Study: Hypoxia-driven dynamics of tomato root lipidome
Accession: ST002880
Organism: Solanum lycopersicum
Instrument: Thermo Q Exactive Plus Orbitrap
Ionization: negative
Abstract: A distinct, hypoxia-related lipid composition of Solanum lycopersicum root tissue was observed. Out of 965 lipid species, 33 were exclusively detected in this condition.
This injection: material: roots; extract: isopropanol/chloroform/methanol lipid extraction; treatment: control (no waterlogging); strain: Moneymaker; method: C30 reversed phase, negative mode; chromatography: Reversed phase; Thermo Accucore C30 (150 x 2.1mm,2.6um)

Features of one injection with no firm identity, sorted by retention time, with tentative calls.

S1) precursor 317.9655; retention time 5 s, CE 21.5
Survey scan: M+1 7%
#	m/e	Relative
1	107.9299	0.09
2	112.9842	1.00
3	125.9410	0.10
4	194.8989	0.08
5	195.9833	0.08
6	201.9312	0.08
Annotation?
Likely inorganic or metal-containing ion. Confidence 0.65.

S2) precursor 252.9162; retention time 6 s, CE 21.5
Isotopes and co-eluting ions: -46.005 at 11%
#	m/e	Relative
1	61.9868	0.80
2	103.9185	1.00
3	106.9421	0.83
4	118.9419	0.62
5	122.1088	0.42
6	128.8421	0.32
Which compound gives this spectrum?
Likely inorganic or metal-containing ion. Confidence 0.80.

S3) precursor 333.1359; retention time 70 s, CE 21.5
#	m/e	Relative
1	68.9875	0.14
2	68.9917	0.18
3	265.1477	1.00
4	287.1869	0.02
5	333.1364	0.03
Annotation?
Tentatively Dodecyl sulfate, CCCCCCCCCCCCOS(=O)(=O)O or a related isomer (C12H26O4S, [M-H+HCOONa]-). This ion alone may not settle the call. Confidence 0.54.
Annotated peaks: 265.1477 = C12H25O4S- | 333.1364 = precursor

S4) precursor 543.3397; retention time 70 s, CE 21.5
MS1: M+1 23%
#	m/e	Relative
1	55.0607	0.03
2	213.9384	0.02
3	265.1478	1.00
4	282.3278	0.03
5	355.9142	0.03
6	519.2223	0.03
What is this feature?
Ranked ion formulas (unconfirmed): C27H51N4O3S2- (64% of fragment height).

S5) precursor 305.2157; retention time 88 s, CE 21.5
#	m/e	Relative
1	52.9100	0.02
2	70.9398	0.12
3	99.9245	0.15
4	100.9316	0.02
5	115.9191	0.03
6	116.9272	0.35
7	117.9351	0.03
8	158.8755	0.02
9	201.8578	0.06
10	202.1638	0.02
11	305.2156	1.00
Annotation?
Ion formula C16H33O3S-; adduct and structure open. This scan alone may not settle the call. The spectrum may be mixed.

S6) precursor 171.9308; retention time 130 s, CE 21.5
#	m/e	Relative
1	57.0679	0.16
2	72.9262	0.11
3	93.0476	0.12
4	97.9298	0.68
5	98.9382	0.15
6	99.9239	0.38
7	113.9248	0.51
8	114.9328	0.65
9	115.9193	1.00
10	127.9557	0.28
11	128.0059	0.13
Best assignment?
Likely inorganic or metal-containing ion. Confidence 0.80. The spectrum may be mixed.

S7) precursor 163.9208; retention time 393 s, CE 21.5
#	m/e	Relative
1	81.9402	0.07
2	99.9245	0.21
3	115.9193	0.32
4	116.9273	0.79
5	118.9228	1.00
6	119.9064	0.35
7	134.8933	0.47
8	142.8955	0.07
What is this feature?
Likely inorganic or metal-containing ion. Confidence 0.80. The spectrum may be mixed.

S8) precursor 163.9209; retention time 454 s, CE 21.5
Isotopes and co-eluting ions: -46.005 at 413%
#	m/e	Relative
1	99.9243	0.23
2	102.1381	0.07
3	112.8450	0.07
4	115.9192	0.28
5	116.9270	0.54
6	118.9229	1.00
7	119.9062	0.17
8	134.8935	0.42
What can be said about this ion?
Likely inorganic or metal-containing ion. Confidence 0.80.

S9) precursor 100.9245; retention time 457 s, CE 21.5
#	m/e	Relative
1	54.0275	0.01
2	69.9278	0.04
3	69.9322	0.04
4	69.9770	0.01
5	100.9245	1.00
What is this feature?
Likely inorganic or metal-containing ion. Confidence 0.65. The spectrum may be mixed.

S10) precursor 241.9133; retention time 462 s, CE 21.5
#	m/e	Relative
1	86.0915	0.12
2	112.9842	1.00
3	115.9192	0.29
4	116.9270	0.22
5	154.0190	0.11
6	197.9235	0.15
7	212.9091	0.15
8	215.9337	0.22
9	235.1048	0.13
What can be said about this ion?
Likely inorganic or metal-containing ion. Confidence 0.80.

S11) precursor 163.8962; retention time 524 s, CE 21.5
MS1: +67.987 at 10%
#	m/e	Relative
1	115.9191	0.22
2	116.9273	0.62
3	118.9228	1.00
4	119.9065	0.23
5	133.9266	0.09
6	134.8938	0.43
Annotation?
Likely inorganic or metal-containing ion. Confidence 0.80.

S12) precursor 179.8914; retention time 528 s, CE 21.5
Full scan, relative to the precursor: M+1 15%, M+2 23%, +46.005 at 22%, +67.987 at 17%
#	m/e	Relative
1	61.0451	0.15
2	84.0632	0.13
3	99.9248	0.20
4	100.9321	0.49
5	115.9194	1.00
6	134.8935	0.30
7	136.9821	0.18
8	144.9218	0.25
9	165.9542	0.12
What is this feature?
Likely inorganic or metal-containing ion. Confidence 0.80.

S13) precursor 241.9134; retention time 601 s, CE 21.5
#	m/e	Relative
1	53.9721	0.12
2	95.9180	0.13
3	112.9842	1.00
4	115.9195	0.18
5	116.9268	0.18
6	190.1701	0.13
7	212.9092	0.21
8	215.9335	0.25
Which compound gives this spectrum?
Likely inorganic or metal-containing ion. Confidence 0.80.

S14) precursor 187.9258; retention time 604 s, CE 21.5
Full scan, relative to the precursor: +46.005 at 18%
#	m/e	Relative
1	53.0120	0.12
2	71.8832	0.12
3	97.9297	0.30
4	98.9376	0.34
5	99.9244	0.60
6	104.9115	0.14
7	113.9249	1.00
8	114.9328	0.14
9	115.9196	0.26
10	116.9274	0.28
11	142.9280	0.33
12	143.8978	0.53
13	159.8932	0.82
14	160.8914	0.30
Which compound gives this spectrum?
Likely inorganic or metal-containing ion. Confidence 0.80.

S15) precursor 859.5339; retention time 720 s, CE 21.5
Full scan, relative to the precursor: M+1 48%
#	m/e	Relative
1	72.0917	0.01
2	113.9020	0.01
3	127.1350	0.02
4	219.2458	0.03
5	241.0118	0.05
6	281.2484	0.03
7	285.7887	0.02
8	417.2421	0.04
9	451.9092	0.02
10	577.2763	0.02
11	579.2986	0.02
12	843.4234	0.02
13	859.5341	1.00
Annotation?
[M-H]- of PI 36:3, C45H81O13P.

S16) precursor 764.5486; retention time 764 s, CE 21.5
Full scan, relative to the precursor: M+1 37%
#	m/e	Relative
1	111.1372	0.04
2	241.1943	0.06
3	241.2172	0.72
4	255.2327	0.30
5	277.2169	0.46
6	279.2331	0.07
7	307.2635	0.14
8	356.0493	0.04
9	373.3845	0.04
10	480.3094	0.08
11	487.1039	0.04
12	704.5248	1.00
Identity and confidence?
Ion C40H79NO10P-, likely [M+HCOO]- of C39H78NO8P; structure open. Class: Glycerophospholipids. Confidence 0.82.
Annotated peaks: 241.2172 = C15H29O2- | 255.2327 = C16H31O2- | 277.2169 = C18H29O2- | 279.2331 = C18H31O2- | 307.2635 = C20H35O2- | 373.3845 = C27H49- | 480.3094 = C23H47NO7P- | 704.5248 = C38H75NO8P-

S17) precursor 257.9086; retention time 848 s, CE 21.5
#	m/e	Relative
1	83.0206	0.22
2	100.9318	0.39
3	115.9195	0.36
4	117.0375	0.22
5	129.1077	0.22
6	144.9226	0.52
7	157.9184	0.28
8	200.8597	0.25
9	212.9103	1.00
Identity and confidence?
Likely inorganic or metal-containing ion. Confidence 0.80.

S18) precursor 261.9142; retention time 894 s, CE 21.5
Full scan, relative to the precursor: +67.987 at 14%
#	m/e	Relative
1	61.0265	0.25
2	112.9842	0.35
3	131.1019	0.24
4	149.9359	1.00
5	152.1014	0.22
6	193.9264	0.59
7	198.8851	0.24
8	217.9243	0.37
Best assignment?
Likely inorganic or metal-containing ion. Confidence 0.80.

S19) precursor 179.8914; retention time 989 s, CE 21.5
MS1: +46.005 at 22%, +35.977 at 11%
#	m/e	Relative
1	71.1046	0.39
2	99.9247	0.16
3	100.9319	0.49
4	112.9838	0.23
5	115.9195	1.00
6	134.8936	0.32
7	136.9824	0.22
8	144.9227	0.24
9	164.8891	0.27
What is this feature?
Likely inorganic or metal-containing ion. Confidence 0.80.
